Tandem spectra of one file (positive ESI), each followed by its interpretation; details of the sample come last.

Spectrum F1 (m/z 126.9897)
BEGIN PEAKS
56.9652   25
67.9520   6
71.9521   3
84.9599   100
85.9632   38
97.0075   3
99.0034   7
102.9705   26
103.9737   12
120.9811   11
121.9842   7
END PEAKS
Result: Reads as inorganic or metal-containing ion. RT 64 s.

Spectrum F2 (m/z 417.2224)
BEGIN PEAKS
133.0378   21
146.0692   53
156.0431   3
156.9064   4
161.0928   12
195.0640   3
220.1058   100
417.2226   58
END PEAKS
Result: Tentative composition C18H30N6NaO4+. Likely class: Carboxylic acids and derivatives. RT 74 s.
Fragment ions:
- 133.0378 C5H6N2NaO+
- 146.0692 C6H9N3Na+
- 161.0928 C6H13N2O3+
- 220.1058 C9H15N3NaO2+
- 417.2226 C18H30N6NaO4+ precursor

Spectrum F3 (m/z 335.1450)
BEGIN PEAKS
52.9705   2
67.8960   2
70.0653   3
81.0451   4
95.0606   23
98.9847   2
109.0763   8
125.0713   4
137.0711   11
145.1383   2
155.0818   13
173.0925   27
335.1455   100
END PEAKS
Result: Ion C13H23N2O8+, likely [M+H]+ of C13H22N2O8; structure open. RT 78 s.
Fragment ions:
- 70.0653 C4H8N+
- 81.0451 C4H5N2+
- 95.0606 C5H7N2+
- 109.0763 C6H9N2+
- 125.0713 C6H9N2O+
- 137.0711 C7H9N2O+
- 155.0818 C7H11N2O2+
- 173.0925 C7H13N2O3+
- 335.1455 C13H23N2O8+ precursor

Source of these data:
Sample origin: Camellia sinensis
MS platform: Thermo Q-Exactive Focus
Sample: material: dark tea leaves
Title: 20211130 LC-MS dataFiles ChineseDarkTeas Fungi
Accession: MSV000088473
